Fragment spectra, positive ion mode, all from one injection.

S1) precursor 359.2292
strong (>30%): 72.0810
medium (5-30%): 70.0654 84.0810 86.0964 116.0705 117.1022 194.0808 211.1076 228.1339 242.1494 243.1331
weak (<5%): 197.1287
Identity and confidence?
Tentatively Val-Gln-Ile, CCC(C)C(NC(=O)C(CCC(N)=O)NC(=O)C(N)C(C)C)C(=O)O or a related isomer (C16H30N4O5, [M+H]+). Likely class: Carboxylic acids and derivatives. Retention 2.2 min.
Peak formulas, by exact mass: m/z 243.1331 C11H19N2O4+ | m/z 242.1494 C11H20N3O3+ | m/z 228.1339 C10H18N3O3+ | m/z 211.1076 C10H15N2O3+ | m/z 197.1287 C10H17N2O2+ | m/z 194.0808 C10H12NO3+ | m/z 117.1022 C5H13N2O+ | m/z 116.0705 C5H10NO2+ | m/z 86.0964 C5H12N+ | m/z 84.0810 C5H10N+ | m/z 72.0810 C4H10N+ | m/z 70.0654 C4H8N+
Chance of each structure for C16H30N4O5 [M+H]+: Val-Gln-Ile, CCC(C)C(NC(=O)C(CCC(N)=O)NC(=O)C(N)C(C)C)C(=O)O (0.16) | Val-Gln-Leu, CC(C)CC(NC(=O)C(CCC(N)=O)NC(=O)C(N)C(C)C)C(=O)O (0.13) | none of these (0.71)

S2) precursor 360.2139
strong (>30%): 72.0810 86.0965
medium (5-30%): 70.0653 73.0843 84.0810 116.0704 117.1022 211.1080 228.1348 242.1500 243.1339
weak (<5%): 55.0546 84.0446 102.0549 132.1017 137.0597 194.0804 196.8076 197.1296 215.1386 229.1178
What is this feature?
Tentatively Glu-Val-Ile, CCC(C)C(NC(=O)C(NC(=O)C(N)CCC(=O)O)C(C)C)C(=O)O or a related isomer (C16H29N3O6, [M+H]+). Likely class: Carboxylic acids and derivatives. Retention 2.2 min.
Peak formulas, by exact mass: m/z 243.1339 C11H19N2O4+ | m/z 242.1500 C11H20N3O3+ | m/z 229.1178 C10H17N2O4+ | m/z 228.1348 C10H18N3O3+ | m/z 211.1080 C10H15N2O3+ | m/z 194.0804 C10H12NO3+ | m/z 132.1017 C6H14NO2+ | m/z 117.1022 C5H13N2O+ | m/z 116.0704 C5H10NO2+ | m/z 102.0549 C4H8NO2+ | m/z 86.0965 C5H12N+ | m/z 84.0810 C5H10N+ | m/z 72.0810 C4H10N+ | m/z 70.0653 C4H8N+ | m/z 55.0546 C4H7+

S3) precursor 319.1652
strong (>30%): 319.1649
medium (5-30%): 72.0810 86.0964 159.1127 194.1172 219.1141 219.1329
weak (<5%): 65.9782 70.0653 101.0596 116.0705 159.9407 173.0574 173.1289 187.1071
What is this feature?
Ion formula probably C17H23N2O4+. This spectrum alone may not be enough to confirm it. Retention 2.2 min.
Peak formulas, by exact mass: m/z 319.1649 C17H23N2O4+ precursor | m/z 219.1329 C9H19N2O4+ | m/z 194.1172 C11H16NO2+ | m/z 187.1071 C8H15N2O3+ | m/z 173.1289 C8H17N2O2+ | m/z 159.1127 C7H15N2O2+ | m/z 116.0705 C5H10NO2+ | m/z 101.0596 C5H9O2+ | m/z 86.0964 C5H12N+ | m/z 72.0810 C4H10N+ | m/z 70.0653 C4H8N+

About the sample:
Organism or sample type: Rattus norvegicus
Acquired on: maXis
Preparation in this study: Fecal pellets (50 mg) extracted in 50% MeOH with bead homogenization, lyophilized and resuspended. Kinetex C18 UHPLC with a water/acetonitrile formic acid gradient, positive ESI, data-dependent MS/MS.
Material: feces
Method: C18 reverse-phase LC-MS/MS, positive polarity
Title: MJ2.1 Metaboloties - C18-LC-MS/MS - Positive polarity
Keywords: MJ2.1 metabolites
